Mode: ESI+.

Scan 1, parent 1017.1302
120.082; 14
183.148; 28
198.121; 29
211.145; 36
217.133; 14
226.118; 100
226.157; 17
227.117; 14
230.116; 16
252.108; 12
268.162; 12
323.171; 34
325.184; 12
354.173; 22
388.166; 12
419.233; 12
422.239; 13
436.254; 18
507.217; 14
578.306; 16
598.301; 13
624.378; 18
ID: Fragments with one fitting formula: 120.082 C8H10N+. Retention time: 5.0 min.

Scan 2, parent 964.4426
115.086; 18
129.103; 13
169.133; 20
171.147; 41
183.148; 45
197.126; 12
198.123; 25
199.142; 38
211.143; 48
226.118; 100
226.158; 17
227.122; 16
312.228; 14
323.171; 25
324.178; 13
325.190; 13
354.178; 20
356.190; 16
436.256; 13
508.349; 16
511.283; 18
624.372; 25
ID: Fragments with one fitting formula: 129.103 C6H13N2O+, 115.086 C5H11N2O+. Retention time: 5.0 min.

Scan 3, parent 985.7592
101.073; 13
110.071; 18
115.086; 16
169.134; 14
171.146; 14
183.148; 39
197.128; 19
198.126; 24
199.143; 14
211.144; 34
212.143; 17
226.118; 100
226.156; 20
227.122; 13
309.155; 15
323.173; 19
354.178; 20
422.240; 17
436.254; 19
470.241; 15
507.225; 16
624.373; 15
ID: Fragments with one fitting formula: 169.134 C9H17N2O+, 115.086 C5H11N2O+, 110.071 C5H8N3+. Often a marker: 110.071 (histidine immonium); isomers are possible. Retention time: 5.0 min.

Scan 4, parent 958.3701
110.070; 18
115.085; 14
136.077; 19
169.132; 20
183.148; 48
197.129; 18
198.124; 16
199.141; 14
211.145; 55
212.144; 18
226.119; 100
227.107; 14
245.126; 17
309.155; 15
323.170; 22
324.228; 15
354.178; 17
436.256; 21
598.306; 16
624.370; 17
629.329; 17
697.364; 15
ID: Unassigned. Retention time: 5.0 min.

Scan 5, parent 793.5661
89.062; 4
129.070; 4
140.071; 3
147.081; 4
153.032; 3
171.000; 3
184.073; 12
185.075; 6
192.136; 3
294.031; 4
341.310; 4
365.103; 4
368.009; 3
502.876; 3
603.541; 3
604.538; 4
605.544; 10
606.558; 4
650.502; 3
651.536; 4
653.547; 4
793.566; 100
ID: Fragments with one fitting formula: 140.071 C7H10NO2+, 129.070 C10H9+. Retention time: 8.4 min.

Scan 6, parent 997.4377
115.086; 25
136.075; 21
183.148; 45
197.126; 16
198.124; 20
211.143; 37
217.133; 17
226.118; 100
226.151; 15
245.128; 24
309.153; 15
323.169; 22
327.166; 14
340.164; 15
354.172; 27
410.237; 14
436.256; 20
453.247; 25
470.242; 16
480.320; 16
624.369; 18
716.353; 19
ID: Fragments with one fitting formula: 115.086 C5H11N2O+. Retention time: 5.0 min.

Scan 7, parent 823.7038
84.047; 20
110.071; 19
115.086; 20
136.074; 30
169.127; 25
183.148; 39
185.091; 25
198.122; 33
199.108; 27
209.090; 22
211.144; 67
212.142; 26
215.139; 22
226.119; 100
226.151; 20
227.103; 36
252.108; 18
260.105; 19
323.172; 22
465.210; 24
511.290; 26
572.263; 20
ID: Fragments with one fitting formula: 115.086 C5H11N2O+, 110.071 C5H8N3+. Often a marker: 110.071 (histidine immonium); isomers are possible. Retention time: 5.0 min.

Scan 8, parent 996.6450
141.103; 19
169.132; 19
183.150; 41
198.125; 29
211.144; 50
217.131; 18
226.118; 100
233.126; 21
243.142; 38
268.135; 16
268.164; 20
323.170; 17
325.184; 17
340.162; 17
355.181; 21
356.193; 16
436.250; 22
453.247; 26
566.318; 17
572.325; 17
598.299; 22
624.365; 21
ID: Fragments with one fitting formula: 141.103 C7H13N2O+. Retention time: 5.3 min.

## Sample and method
Organism: Homo sapiens
MS platform: maXis
Sample metadata: method: positive ESI, C18 RP-UPLC, maXis Impact, 5 uL injection; material: breast milk; extract: methanol-water (4:1); clinical group: healthy
Tags: breast milk, GNPS, SEED CMI
